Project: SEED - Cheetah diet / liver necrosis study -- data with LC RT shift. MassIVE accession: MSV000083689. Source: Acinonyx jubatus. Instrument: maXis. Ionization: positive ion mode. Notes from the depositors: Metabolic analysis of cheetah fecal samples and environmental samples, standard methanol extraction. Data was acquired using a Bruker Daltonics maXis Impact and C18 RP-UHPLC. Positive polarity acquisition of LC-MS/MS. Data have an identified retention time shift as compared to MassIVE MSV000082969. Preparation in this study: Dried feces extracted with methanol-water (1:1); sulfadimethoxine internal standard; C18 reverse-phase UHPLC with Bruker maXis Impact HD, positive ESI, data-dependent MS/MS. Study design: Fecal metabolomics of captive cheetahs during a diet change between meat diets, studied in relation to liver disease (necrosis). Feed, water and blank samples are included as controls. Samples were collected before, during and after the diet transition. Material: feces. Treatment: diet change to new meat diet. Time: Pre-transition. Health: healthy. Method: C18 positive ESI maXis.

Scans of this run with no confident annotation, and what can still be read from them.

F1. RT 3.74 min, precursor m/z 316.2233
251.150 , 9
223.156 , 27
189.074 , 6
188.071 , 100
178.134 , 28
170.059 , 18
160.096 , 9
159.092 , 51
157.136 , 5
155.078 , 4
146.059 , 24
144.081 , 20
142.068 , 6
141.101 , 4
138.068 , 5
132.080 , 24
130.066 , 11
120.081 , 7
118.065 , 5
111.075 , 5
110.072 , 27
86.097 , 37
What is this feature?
Tentative composition C15H30N3O4+.
Peak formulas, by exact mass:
- m/z 86.097 C5H12N+
- m/z 110.072 C5H8N3+
- m/z 118.065 C8H8N+
- m/z 120.081 C8H10N+
- m/z 130.066 C9H8N+
- m/z 132.080 C9H10N+
- m/z 144.081 C10H10N+
- m/z 146.059 C9H8NO+
- m/z 159.092 C10H11N2+

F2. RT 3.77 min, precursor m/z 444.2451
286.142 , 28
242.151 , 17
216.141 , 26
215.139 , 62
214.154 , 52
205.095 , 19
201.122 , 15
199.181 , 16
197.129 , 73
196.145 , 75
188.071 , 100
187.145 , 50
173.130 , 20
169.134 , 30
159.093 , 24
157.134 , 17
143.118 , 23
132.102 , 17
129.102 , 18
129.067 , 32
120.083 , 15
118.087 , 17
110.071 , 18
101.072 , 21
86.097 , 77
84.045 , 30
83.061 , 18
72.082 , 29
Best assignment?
Small ions: 169.134 C9H17N2O+, 157.134 C8H17N2O+, 143.118 C7H15N2O+, 132.102 C6H14NO2+, 118.087 C5H12NO2+, 110.071 C5H8N3+, 86.097 C5H12N+. Formula: undetermined. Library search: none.

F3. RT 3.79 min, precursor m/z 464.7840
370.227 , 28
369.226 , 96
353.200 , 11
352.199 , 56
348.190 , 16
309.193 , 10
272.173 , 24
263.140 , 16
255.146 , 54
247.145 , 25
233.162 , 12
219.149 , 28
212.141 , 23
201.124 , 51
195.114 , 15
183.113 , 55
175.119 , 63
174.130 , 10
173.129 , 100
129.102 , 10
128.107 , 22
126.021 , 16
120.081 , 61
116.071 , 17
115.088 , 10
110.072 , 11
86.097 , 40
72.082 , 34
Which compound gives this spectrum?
Small ions: 173.129 C8H17N2O2+, 129.102 C6H13N2O+, 128.107 C7H14NO+, 120.081 C8H10N+, 116.071 C5H10NO2+, 110.072 C5H8N3+. Formula: undetermined. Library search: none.

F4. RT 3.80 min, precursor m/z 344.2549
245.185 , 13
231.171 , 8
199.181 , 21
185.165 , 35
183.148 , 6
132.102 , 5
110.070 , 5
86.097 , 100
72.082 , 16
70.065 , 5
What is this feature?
Tentatively Leu-Ile-Val, CCC(C)C(NC(=O)C(N)CC(C)C)C(=O)NC(C(=O)O)C(C)C or a related isomer (C17H33N3O4, [M+H]+).
Peak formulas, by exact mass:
- m/z 70.065 C4H8N+
- m/z 86.097 C5H12N+
- m/z 132.102 C6H14NO2+
- m/z 185.165 C10H21N2O+
- m/z 199.181 C11H23N2O+
- m/z 231.171 C11H23N2O3+
- m/z 245.185 C12H25N2O3+ loss of C5H9NO

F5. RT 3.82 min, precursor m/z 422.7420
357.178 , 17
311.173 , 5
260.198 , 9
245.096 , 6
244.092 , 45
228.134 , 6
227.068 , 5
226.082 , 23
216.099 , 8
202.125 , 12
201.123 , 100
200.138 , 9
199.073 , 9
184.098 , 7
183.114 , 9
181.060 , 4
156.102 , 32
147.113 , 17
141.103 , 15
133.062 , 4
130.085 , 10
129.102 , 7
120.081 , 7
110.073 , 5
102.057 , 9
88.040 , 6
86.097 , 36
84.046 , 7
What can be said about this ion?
Small ions: 156.102 C8H14NO2+, 147.113 C6H15N2O2+, 141.103 C7H13N2O+, 120.081 C8H10N+, 88.040 C3H6NO2+, 86.097 C5H12N+. Formula: undetermined. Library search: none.

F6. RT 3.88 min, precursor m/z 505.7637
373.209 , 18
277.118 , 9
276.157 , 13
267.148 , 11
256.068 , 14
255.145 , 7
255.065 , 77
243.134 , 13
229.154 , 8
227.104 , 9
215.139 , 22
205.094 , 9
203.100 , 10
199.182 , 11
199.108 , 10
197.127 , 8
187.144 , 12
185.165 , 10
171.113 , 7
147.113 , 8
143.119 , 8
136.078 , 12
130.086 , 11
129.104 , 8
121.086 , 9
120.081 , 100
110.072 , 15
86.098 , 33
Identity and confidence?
Small ions: 171.113 C8H15N2O2+, 147.113 C6H15N2O2+, 120.081 C8H10N+. Formula: undetermined. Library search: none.

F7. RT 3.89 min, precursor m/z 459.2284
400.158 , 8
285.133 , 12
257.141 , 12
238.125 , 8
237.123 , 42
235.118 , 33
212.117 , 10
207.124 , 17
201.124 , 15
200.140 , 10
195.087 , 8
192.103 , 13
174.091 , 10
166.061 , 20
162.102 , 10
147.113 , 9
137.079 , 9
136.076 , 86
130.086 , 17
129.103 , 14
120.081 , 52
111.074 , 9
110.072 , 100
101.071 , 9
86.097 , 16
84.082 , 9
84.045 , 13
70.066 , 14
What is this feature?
Small ions: 174.091 C11H12NO+, 147.113 C6H15N2O2+, 136.076 C8H10NO+, 130.086 C6H12NO2+, 120.081 C8H10N+, 110.072 C5H8N3+, 101.071 C4H9N2O+, 86.097 C5H12N+. Formula: undetermined. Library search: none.

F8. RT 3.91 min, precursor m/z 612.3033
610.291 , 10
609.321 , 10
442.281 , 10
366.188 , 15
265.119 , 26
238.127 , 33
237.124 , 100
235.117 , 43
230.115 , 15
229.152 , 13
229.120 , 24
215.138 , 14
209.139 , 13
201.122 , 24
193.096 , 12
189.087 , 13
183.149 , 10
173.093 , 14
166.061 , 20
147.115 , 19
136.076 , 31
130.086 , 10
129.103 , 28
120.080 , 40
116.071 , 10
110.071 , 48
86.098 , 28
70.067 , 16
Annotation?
Small ions: 173.093 C7H13N2O3+, 130.086 C6H12NO2+, 129.103 C6H13N2O+, 116.071 C5H10NO2+, 110.071 C5H8N3+. Formula: undetermined. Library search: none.

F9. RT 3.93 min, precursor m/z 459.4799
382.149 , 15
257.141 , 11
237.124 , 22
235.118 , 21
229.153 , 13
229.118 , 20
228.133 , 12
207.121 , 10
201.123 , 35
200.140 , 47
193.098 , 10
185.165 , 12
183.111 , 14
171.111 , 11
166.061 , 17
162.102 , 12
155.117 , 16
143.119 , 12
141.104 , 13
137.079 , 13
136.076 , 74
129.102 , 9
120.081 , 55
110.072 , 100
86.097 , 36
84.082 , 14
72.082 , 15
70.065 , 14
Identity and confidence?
Small ions: 162.102 C9H12N3+, 136.076 C8H10NO+, 129.102 C6H13N2O+, 110.072 C5H8N3+, 86.097 C5H12N+, 70.065 C4H8N+. Formula: undetermined. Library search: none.

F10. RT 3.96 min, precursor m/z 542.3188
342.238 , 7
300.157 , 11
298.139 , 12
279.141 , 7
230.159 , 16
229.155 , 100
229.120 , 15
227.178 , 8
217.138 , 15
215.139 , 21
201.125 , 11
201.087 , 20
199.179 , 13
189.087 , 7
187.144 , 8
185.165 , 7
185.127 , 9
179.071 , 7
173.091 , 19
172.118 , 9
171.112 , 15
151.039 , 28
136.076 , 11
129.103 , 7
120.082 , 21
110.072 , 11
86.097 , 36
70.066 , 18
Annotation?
Ion C25H44N5O8+, likely [M+H]+ of C25H43N5O8; structure open. A better scan would help confirm this.
Peak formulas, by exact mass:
- m/z 86.097 C5H12N+
- m/z 110.072 C5H8N3+
- m/z 120.082 C8H10N+
- m/z 129.103 C6H13N2O+
- m/z 136.076 C8H10NO+
- m/z 151.039 C8H7O3+
- m/z 173.091 C7H13N2O3+
- m/z 179.071 C10H11O3+
- m/z 185.165 C10H21N2O+
- m/z 187.144 C9H19N2O2+
- m/z 189.087 C7H13N2O4+
- m/z 201.087 C8H13N2O4+
- m/z 215.139 C10H19N2O3+
- m/z 229.155 C11H21N2O3+
- m/z 300.157 C15H24O6+•

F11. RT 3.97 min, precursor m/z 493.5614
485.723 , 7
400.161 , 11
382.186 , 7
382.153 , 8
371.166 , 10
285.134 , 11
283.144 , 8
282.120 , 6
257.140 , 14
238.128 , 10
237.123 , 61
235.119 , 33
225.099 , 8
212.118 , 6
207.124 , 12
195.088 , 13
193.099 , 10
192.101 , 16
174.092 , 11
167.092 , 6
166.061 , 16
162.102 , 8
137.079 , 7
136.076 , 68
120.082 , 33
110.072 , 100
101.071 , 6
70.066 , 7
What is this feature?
Small ions: 167.092 C6H15O5+, 136.076 C8H10NO+, 110.072 C5H8N3+, 101.071 C4H9N2O+. Formula: undetermined. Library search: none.

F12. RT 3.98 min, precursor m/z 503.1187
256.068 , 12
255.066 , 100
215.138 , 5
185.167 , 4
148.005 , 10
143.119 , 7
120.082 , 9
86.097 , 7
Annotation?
[M+H]+ of C24H22O12; probably Malonyldaidzin, O=C(O)CC(=O)OCC1OC(Oc2ccc3c(=O)c(-c4ccc(O)cc4)coc3c2)C(O)C(O)C1O or a near isomer. Class: Isoflavonoids.
Ranked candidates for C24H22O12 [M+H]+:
- Malonyldaidzin, O=C(O)CC(=O)OCC1OC(Oc2ccc3c(=O)c(-c4ccc(O)cc4)coc3c2)C(O)C(O)C1O: 27%
- not listed: 73%
Peak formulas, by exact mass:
- m/z 255.066 C15H11O4+

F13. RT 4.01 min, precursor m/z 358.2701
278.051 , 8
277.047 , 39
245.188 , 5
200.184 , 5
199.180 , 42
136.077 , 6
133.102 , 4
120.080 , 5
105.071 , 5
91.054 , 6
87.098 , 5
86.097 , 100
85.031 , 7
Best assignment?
Ion C18H36N3O4+, likely [M+H]+ of C18H35N3O4; structure open.
Ranked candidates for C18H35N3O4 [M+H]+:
- Leu-leu-leu, CC(C)CC(N)C(=O)NC(CC(C)C)C(=O)NC(CC(C)C)C(=O)O: 15%
- Ile-Ile-Ile, CCC(C)C(N)C(=O)NC(C(=O)NC(C(=O)O)C(C)CC)C(C)CC: 4%
- not listed: 81%
Peak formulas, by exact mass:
- m/z 86.097 C5H12N+
- m/z 91.054 C7H7+
- m/z 105.071 C8H9+
- m/z 120.080 C8H10N+
- m/z 133.102 C10H13+
- m/z 136.077 C8H10NO+
- m/z 199.180 C11H23N2O+

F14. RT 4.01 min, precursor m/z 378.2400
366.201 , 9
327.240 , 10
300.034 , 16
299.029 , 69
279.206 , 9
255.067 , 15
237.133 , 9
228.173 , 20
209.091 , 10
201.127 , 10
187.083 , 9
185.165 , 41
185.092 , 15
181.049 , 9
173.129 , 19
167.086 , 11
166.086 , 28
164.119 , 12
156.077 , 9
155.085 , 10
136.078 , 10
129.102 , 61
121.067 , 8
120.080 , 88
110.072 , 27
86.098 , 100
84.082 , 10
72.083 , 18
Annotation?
Tentative composition C20H32N3O4+. A better scan would help confirm this.
Ranked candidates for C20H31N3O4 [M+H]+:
- Val-Leu-Phe, CC(C)CC(NC(=O)C(N)C(C)C)C(=O)NC(Cc1ccccc1)C(=O)O: 12%
- Val-Ile-Phe, CCC(C)C(NC(=O)C(N)C(C)C)C(=O)NC(Cc1ccccc1)C(=O)O: 5%
- not listed: 83%
Peak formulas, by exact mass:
- m/z 84.082 C5H10N+
- m/z 110.072 C5H8N3+
- m/z 120.080 C8H10N+
- m/z 129.102 C6H13N2O+
- m/z 155.085 C12H11+
- m/z 156.077 C6H10N3O2+
- m/z 164.119 C9H14N3+
- m/z 166.086 C9H12NO2+
- m/z 167.086 C13H11+
- m/z 173.129 C8H17N2O2+
- m/z 181.049 C9H9O4+
- m/z 185.092 C8H13N2O3+
- m/z 185.165 C10H21N2O+
- m/z 201.127 C14H17O+

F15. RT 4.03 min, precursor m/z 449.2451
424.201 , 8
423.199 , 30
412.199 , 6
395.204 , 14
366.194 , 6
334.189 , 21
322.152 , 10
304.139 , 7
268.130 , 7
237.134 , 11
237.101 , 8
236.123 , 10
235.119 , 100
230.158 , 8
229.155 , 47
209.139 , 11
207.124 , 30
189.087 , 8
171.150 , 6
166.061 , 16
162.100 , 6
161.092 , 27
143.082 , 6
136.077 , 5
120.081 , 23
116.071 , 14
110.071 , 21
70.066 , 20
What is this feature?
Likely magnesium adduct ion: MgC17H37N4O8+.

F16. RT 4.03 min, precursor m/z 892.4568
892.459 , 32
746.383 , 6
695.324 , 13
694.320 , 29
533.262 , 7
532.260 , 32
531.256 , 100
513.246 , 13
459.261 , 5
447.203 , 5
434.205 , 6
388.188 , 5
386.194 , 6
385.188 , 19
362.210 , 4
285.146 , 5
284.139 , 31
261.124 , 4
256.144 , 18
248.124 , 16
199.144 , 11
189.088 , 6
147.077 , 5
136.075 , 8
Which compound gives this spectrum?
[M+H]+ of C44H61N9O11; probably CC(C)C(N)C(=O)NC(C(=O)NC(Cc1ccc(O)cc1)C(=O)N1CCCC1C(=O)NC(Cc1c[nH]c2ccccc12)C(=O)NC(C(=O)NC(CCC(N)=O)C(=O)O)C(C)O)C(C)C or a near isomer. Class: Polypeptides.
Ranked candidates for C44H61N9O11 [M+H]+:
- CC(C)C(N)C(=O)NC(C(=O)NC(Cc1ccc(O)cc1)C(=O)N1CCCC1C(=O)NC(Cc1c[nH]c2ccccc12)C(=O)NC(C(=O)NC(CCC(N)=O)C(=O)O)C(C)O)C(C)C: 77%
- not listed: 23%
Peak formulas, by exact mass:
- m/z 136.075 C8H10NO+
- m/z 147.077 C5H11N2O3+
- m/z 189.088 C8H9N6+
- m/z 199.144 C10H19N2O2+
- m/z 248.124 C9H18N3O5+
- m/z 261.124 C14H17N2O3+
- m/z 284.139 C16H18N3O2+
- m/z 285.146 C14H17N6O+
- m/z 362.210 C20H24N7+
- m/z 694.320 C34H44N7O9+
- m/z 746.383 C34H52N9O10+
- m/z 892.459 precursor

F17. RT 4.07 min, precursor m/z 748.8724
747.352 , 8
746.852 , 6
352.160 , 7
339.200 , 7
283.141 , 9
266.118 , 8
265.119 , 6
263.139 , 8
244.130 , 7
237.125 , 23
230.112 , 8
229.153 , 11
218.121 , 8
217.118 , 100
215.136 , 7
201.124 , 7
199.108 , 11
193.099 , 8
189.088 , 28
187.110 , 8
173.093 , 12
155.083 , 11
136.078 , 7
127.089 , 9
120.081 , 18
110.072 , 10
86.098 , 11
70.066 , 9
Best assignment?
Small ions: 120.081 C8H10N+, 110.072 C5H8N3+. Formula: undetermined. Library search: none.

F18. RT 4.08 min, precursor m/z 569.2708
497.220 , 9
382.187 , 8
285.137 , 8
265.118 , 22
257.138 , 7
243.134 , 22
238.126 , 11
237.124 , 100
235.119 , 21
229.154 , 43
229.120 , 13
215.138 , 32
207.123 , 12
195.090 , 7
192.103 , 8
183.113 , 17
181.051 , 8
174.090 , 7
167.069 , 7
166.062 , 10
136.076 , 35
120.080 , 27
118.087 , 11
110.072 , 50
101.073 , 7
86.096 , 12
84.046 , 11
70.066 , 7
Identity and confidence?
Small ions: 136.076 C8H10NO+, 118.087 C5H12NO2+, 110.072 C5H8N3+, 86.096 C5H12N+. Formula: undetermined. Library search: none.

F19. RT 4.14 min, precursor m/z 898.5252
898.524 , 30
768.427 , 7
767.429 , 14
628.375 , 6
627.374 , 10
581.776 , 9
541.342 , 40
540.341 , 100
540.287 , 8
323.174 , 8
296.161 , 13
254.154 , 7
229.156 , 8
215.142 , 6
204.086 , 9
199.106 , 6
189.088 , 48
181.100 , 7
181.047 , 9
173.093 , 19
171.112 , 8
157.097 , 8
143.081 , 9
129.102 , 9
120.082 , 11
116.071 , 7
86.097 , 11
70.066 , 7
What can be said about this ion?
Small ions: 173.093 C7H13N2O3+, 129.102 C6H13N2O+, 116.071 C5H10NO2+, 86.097 C5H12N+. Formula: undetermined. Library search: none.
